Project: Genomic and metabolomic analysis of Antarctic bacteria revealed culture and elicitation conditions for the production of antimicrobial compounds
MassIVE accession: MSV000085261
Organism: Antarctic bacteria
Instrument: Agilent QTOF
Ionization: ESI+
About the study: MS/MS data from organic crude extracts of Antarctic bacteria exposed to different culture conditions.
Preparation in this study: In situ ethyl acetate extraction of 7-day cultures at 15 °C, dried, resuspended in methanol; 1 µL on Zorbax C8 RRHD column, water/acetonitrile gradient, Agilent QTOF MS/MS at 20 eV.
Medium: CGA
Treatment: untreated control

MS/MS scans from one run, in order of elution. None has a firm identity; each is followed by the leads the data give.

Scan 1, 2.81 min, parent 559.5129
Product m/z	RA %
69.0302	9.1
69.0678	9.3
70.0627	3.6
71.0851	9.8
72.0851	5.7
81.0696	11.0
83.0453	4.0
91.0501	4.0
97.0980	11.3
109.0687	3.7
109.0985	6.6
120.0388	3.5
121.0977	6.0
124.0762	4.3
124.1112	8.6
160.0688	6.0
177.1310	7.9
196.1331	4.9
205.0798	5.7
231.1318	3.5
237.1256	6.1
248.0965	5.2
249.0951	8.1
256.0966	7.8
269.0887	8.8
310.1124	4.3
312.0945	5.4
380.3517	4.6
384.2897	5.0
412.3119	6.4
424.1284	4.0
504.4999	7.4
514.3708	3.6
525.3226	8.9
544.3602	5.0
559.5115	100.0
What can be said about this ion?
Tentative composition C34H68N2NaO2+. This ion alone may not settle the call.

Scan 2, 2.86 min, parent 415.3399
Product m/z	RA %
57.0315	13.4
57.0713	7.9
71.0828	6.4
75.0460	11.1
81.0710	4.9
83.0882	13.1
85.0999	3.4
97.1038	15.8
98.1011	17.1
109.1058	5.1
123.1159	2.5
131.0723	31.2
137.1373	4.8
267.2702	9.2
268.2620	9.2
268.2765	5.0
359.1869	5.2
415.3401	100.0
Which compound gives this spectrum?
Composition C24H47O5+; not identified further. A better scan would help confirm this. Some main peaks are unassigned, so the spectrum may be mixed.

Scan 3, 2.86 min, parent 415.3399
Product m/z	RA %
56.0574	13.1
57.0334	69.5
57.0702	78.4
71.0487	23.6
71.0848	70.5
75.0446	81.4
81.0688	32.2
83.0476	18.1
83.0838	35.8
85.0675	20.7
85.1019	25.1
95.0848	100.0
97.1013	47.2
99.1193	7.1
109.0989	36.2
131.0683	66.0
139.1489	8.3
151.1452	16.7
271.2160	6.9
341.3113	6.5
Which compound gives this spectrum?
Likely formula C24H46O5 ([M+H]+, ion C24H47O5+). Class: Glycerolipids. (p = 0.78).
Structure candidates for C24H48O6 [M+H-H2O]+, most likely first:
3-(2,3-Dihydroxypropoxy)-2-hydroxypropyl stearate, CCCCCCCCCCCCCCCCCC(=O)OCC(O)COCC(O)CO: 11%
[2-(2,3-dihydroxypropoxy)-3-hydroxypropyl] octadecanoate, CCCCCCCCCCCCCCCCCC(=O)OCC(CO)OCC(O)CO: 3%
not listed: 86%
Peak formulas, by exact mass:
139.1489 = C10H19+
131.0683 = C6H11O3+
97.1013 = C7H13+
95.0848 = C7H11+
85.1019 = C6H13+
83.0838 = C6H11+
83.0476 = C5H7O+
81.0688 = C6H9+
75.0446 = C3H7O2+
71.0848 = C5H11+
71.0487 = C4H7O+
57.0702 = C4H9+
57.0334 = C3H5O+

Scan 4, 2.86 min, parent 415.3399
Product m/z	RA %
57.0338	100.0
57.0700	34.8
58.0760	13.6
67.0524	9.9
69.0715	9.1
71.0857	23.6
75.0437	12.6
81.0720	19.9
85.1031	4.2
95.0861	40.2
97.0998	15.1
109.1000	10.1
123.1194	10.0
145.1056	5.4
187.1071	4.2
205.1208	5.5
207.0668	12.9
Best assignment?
Likely formula C24H46O5 ([M+H]+, ion C24H47O5+). Class: Glycerolipids. (p = 0.77).
Structure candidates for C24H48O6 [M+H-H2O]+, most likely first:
3-(2,3-Dihydroxypropoxy)-2-hydroxypropyl stearate, CCCCCCCCCCCCCCCCCC(=O)OCC(O)COCC(O)CO: 11%
[2-(2,3-dihydroxypropoxy)-3-hydroxypropyl] octadecanoate, CCCCCCCCCCCCCCCCCC(=O)OCC(CO)OCC(O)CO: 3%
not listed: 86%
Peak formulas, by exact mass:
205.1208 = C13H17O2+
109.1000 = C8H13+
97.0998 = C7H13+
95.0861 = C7H11+
75.0437 = C3H7O2+
71.0857 = C5H11+
67.0524 = C5H7+
57.0700 = C4H9+
57.0338 = C3H5O+

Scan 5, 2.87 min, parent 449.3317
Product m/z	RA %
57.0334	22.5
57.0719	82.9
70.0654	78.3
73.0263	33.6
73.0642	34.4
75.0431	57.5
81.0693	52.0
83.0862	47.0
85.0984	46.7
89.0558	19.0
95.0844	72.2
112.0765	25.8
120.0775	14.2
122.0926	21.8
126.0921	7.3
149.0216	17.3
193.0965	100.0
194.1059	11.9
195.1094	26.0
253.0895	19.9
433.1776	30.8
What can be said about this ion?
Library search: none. No confident formula. Fragments with one fitting formula: 126.0921 C7H12NO+, 112.0765 C6H10NO+, 83.0862 C6H11+, 75.0431 C3H7O2+, 70.0654 C4H8N+, 57.0334 C3H5O+. Possible markers: 70.0654 (proline immonium).

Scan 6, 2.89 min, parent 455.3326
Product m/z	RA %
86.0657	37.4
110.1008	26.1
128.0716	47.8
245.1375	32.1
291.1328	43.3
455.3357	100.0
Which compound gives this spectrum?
Tentative composition C24H48NaO6+. A better scan would help confirm this. Some main peaks are unassigned, so the spectrum may be mixed.

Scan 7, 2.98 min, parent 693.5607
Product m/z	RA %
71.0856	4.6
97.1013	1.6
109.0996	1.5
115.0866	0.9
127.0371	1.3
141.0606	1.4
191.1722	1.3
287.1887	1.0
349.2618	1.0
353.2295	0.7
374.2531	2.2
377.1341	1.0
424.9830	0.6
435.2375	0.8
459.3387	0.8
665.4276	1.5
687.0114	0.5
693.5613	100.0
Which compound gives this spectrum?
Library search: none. No confident formula. Fragments with one fitting formula: 115.0866 C5H11N2O+, 97.1013 C7H13+, 71.0856 C5H11+.

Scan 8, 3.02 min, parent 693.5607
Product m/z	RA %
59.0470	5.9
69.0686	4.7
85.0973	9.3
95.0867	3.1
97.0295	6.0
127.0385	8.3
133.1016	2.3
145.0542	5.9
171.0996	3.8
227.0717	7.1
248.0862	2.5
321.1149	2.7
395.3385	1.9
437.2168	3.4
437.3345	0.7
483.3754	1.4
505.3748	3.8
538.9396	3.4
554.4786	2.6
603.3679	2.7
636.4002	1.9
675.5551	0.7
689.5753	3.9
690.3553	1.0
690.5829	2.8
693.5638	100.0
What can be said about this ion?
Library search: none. No confident formula. Fragments with one fitting formula: 97.0295 C5H5O2+, 95.0867 C7H11+, 69.0686 C5H9+.

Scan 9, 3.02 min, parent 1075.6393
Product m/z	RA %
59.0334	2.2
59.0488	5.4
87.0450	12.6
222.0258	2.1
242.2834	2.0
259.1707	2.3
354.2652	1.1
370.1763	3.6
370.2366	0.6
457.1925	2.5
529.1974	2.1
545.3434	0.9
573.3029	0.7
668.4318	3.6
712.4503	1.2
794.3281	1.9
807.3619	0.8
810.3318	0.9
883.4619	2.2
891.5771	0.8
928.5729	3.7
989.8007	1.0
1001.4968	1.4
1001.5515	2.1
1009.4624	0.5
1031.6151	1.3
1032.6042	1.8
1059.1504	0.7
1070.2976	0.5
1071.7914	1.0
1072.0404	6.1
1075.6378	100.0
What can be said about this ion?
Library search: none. No confident formula. Fragments with one fitting formula: 87.0450 C4H7O2+, 59.0488 C3H7O+.

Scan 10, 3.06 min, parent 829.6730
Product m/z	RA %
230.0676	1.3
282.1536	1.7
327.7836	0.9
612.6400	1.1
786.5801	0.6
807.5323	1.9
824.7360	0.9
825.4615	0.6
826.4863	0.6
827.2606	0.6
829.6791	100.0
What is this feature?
Tentative composition C48H93O10+. This ion alone may not settle the call.

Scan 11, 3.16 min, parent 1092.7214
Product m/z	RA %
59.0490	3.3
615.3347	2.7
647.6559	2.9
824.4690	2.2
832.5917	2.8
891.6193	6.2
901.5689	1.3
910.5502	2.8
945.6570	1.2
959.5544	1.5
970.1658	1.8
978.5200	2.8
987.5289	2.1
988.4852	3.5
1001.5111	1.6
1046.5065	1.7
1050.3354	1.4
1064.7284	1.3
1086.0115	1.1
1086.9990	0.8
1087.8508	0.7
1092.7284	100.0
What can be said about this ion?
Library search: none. No confident formula. Mass differences fit CO to 1064.7284. Fragments with one fitting formula: 59.0490 C3H7O+.

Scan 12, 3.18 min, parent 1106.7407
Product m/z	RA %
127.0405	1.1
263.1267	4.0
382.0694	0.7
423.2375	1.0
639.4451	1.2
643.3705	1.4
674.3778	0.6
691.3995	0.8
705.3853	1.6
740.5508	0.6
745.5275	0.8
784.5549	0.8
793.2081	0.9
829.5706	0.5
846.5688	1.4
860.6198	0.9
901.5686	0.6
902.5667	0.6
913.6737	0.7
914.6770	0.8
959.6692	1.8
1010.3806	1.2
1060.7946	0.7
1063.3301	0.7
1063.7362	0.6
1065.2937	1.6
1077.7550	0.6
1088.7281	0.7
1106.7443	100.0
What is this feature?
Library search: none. No confident formula. Mass differences fit H2O to 1088.7281, HNCO to 1063.7362.

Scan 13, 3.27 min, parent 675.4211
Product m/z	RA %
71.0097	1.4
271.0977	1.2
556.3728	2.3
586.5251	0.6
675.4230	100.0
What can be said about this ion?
Likely formula C40H60O7 ([M+Na]+, ion C40H60NaO7+). A better scan would help confirm this. (p = 0.71).
Peak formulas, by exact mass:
675.4230 = precursor
271.0977 = C16H15O4+
71.0097 = CH4NaO2+

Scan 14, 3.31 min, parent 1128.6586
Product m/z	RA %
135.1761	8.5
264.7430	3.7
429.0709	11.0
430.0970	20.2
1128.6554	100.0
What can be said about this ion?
Tentative composition C54H94N7O18+. A better scan would help confirm this. (p = 0.70).
Structure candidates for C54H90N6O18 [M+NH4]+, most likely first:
valinomycin, CC1OC(=O)C(C(C)C)N=C(O)C(C(C)C)OC(=O)C(C(C)C)N=C(O)C(C)OC(=O)C(C(C)C)N=C(O)C(C(C)C)OC(=O)C(C(C)C)N=C(O)C(C)OC(=O)C(C(C)C)N=C(O)C(C(C)C)OC(=O)C(C(C)C)N=C1O: 30%
not listed: 70%

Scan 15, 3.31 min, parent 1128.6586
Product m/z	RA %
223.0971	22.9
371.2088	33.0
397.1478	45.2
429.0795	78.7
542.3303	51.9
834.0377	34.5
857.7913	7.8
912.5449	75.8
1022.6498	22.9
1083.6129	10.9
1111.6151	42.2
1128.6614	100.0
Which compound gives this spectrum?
Tentative composition C54H94N7O18+. A better scan would help confirm this. (p = 0.70).
Structure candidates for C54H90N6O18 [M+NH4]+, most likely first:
valinomycin, CC1OC(=O)C(C(C)C)N=C(O)C(C(C)C)OC(=O)C(C(C)C)N=C(O)C(C)OC(=O)C(C(C)C)N=C(O)C(C(C)C)OC(=O)C(C(C)C)N=C(O)C(C)OC(=O)C(C(C)C)N=C(O)C(C(C)C)OC(=O)C(C(C)C)N=C1O: 30%
not listed: 70%

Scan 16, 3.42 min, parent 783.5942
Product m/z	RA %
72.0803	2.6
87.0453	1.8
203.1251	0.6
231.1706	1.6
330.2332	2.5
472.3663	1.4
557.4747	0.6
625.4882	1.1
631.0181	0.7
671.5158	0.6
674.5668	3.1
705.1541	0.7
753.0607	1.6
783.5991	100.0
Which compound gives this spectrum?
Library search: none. No confident formula. Fragments with one fitting formula: 87.0453 C4H7O2+, 72.0803 C4H10N+.
